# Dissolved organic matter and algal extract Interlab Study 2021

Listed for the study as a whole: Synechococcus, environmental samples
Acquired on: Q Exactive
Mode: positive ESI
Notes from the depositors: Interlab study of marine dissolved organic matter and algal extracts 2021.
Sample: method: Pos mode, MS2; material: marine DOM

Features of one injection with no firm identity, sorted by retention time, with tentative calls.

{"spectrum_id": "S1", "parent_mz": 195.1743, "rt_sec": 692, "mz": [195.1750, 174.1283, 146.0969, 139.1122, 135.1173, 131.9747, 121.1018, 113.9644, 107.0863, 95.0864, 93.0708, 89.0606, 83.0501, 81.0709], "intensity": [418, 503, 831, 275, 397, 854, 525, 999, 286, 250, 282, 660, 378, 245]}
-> Mass differences fit C4H8 to 139.1122. Small ions: 107.0863 C8H11+, 95.0864 C7H11+, 93.0708 C7H9+, 83.0501 C5H7O+, 81.0709 C6H9+.

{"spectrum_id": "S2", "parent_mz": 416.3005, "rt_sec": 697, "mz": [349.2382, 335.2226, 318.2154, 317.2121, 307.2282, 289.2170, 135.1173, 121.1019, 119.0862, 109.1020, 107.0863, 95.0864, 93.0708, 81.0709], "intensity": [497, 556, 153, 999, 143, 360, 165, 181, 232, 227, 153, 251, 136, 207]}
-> Small ions: 119.0862 C9H11+, 109.1020 C8H13+, 107.0863 C8H11+, 95.0864 C7H11+, 93.0708 C7H9+, 81.0709 C6H9+.

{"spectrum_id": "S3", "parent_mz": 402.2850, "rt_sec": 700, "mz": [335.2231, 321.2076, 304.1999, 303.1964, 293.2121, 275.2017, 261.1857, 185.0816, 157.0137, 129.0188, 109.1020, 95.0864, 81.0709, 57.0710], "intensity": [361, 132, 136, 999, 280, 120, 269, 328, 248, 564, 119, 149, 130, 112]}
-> Small ions: 109.1020 C8H13+, 95.0864 C7H11+, 81.0709 C6H9+, 57.0710 C4H9+.
